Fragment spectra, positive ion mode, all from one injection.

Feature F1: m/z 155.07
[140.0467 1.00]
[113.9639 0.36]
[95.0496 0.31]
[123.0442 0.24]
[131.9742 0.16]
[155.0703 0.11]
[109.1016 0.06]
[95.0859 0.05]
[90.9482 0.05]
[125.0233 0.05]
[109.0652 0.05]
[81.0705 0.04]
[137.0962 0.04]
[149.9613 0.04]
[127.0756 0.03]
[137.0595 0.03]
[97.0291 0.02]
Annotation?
Fragments with one fitting formula: 123.0442 C7H7O2+, 95.0859 C7H11+, 95.0496 C6H7O+. Formula: undetermined. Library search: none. RT 175 s.

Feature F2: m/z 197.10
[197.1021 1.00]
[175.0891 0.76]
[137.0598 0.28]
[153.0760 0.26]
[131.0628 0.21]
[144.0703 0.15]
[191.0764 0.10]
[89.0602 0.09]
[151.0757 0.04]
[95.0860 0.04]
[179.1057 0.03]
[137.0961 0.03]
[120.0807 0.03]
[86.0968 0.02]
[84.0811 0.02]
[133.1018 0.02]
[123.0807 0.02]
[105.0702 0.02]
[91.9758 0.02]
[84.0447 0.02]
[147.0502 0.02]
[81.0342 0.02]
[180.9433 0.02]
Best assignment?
Fragments with one fitting formula: 153.0760 C5H13O5+. Formula: undetermined. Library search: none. RT 176 s.

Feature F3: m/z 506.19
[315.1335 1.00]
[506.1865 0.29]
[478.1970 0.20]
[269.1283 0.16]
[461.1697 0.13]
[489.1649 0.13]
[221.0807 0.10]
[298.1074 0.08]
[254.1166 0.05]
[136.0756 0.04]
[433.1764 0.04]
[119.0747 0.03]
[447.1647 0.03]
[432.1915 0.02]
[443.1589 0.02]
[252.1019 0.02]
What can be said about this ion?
Formula: undetermined. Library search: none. RT 179 s.

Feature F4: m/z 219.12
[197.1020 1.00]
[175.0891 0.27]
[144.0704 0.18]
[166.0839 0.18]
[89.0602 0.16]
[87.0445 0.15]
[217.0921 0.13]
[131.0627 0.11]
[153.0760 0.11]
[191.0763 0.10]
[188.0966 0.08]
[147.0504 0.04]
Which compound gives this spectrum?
Fragments with one fitting formula: 153.0760 C5H13O5+. Formula: undetermined. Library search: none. RT 181 s.

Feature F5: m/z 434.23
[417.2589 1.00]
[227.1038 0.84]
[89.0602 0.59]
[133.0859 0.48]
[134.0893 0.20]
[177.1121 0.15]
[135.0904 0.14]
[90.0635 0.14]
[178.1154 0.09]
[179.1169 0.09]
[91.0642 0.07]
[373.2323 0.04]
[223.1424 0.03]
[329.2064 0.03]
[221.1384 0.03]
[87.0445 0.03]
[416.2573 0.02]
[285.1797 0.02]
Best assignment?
Fragments with one fitting formula: 89.0602 C4H9O2+. Commonly read as 89.0602 (polyethylene glycol unit), though other structures fit. Formula: undetermined. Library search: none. RT 182 s.

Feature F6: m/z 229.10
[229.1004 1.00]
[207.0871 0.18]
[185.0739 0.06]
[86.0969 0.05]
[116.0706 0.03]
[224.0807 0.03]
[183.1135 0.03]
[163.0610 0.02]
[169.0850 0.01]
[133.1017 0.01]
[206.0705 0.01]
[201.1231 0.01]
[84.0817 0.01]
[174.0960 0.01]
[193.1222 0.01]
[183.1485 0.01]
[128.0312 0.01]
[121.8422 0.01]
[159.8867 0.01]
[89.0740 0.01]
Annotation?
Fragments with one fitting formula: 116.0706 C5H10NO2+, 86.0969 C5H12N+. Commonly read as 86.0969 (leucine or isoleucine immonium), though other structures fit. Formula: undetermined. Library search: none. RT 182 s.

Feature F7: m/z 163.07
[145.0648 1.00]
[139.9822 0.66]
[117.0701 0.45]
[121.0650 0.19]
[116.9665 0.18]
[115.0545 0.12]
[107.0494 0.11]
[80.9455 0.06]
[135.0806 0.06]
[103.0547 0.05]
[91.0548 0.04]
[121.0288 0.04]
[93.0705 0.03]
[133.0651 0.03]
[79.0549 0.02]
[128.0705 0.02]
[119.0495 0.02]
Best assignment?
Formula: undetermined. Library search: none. RT 194 s.

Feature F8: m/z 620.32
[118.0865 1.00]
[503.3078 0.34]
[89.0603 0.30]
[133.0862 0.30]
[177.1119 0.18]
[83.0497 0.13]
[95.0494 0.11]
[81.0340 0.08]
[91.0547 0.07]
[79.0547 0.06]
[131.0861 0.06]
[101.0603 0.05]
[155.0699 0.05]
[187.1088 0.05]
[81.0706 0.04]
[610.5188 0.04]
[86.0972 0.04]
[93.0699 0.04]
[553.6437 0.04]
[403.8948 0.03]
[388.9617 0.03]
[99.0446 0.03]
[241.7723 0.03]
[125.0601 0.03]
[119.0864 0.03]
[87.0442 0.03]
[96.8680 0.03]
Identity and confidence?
Fragments with one fitting formula: 131.0861 C10H11+, 118.0865 C5H12NO2+, 101.0603 C5H9O2+, 95.0494 C6H7O+, 91.0547 C7H7+, 89.0603 C4H9O2+, 83.0497 C5H7O+, 81.0340 C5H5O+, 79.0547 C6H7+. Commonly read as 89.0603 (polyethylene glycol unit), though other structures fit. Formula: undetermined. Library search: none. RT 195 s.

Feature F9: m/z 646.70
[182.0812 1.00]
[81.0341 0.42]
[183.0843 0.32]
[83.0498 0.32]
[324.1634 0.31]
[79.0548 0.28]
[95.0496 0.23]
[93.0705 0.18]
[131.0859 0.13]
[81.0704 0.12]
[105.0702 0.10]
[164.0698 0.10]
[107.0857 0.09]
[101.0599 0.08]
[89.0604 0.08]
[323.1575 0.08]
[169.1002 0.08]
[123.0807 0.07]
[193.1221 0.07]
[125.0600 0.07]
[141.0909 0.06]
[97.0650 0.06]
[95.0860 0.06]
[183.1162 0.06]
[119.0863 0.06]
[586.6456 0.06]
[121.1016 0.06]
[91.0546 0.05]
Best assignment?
Fragments with one fitting formula: 131.0859 C10H11+, 125.0600 C7H9O2+, 123.0807 C8H11O+, 121.1016 C9H13+, 119.0863 C9H11+, 107.0857 C8H11+, 105.0702 C8H9+, 101.0599 C5H9O2+, 97.0650 C6H9O+, 95.0860 C7H11+, 95.0496 C6H7O+, 93.0705 C7H9+, 91.0546 C7H7+, 89.0604 C4H9O2+, 83.0498 C5H7O+, 81.0704 C6H9+, 81.0341 C5H5O+, 79.0548 C6H7+. Formula: undetermined. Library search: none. RT 196 s.

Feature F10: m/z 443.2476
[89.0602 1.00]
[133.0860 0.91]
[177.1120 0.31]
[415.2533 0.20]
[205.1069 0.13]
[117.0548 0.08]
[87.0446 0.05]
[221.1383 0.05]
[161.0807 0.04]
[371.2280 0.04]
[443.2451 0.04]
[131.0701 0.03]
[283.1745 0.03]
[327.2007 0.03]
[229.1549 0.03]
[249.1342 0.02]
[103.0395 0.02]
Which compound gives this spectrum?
Fragments with one fitting formula: 117.0548 C5H9O3+, 89.0602 C4H9O2+, 87.0446 C4H7O2+. Commonly read as 89.0602 (polyethylene glycol unit), though other structures fit. Formula: undetermined. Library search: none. RT 202 s.

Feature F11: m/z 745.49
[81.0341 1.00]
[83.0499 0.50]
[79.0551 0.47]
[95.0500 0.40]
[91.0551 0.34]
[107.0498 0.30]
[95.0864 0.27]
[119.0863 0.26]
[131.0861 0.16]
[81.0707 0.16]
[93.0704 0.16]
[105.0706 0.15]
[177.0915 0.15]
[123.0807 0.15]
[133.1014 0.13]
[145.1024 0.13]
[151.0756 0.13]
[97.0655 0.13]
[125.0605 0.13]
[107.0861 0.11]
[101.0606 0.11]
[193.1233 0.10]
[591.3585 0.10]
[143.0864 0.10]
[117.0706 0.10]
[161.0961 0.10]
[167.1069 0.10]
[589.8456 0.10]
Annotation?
Fragments with one fitting formula: 143.0864 C11H11+, 131.0861 C10H11+, 125.0605 C7H9O2+, 123.0807 C8H11O+, 119.0863 C9H11+, 117.0706 C9H9+, 107.0861 C8H11+, 107.0498 C7H7O+, 105.0706 C8H9+, 97.0655 C6H9O+, 93.0704 C7H9+, 83.0499 C5H7O+, 81.0707 C6H9+, 81.0341 C5H5O+. Formula: undetermined. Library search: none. RT 205 s.

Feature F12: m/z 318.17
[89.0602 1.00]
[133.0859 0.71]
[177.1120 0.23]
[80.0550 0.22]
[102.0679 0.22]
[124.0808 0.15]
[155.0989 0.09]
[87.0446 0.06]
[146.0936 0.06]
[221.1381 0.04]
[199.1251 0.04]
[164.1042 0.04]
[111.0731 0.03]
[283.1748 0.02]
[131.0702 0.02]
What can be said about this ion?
Fragments with one fitting formula: 89.0602 C4H9O2+, 87.0446 C4H7O2+. Commonly read as 89.0602 (polyethylene glycol unit), though other structures fit. Formula: undetermined. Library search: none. RT 205 s.

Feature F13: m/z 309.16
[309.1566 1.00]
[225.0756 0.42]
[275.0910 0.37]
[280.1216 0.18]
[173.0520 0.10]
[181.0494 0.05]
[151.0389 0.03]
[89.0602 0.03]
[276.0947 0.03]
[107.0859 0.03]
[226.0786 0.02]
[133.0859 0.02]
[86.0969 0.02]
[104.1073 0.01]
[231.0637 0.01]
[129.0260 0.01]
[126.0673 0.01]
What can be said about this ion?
Fragments with one fitting formula: 107.0859 C8H11+, 89.0602 C4H9O2+. Formula: undetermined. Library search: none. RT 206 s.

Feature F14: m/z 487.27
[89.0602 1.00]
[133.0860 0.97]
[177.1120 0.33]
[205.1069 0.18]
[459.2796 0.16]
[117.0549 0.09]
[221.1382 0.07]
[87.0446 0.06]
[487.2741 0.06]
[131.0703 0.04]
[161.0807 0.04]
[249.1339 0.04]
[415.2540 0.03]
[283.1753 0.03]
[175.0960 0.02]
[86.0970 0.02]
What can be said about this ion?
Fragments with one fitting formula: 117.0549 C5H9O3+, 89.0602 C4H9O2+, 87.0446 C4H7O2+. Commonly read as 89.0602 (polyethylene glycol unit), though other structures fit. Formula: undetermined. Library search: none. RT 208 s.

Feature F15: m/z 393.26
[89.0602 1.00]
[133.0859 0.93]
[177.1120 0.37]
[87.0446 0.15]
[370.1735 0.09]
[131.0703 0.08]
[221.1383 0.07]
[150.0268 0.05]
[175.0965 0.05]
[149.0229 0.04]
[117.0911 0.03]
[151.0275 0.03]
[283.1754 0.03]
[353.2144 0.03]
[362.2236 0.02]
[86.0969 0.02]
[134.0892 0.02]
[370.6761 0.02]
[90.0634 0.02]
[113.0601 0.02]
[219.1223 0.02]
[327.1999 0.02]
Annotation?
Fragments with one fitting formula: 131.0703 C6H11O3+, 89.0602 C4H9O2+, 87.0446 C4H7O2+. Commonly read as 89.0602 (polyethylene glycol unit), though other structures fit. Formula: undetermined. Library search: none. RT 214 s.

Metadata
Organism or sample type: Homo sapiens
MS platform: Q Exactive
Sample metadata: material: feces; method: Q Exactive
Project: AMG SeedGrant
Keywords: fecal, American gut, uk gut
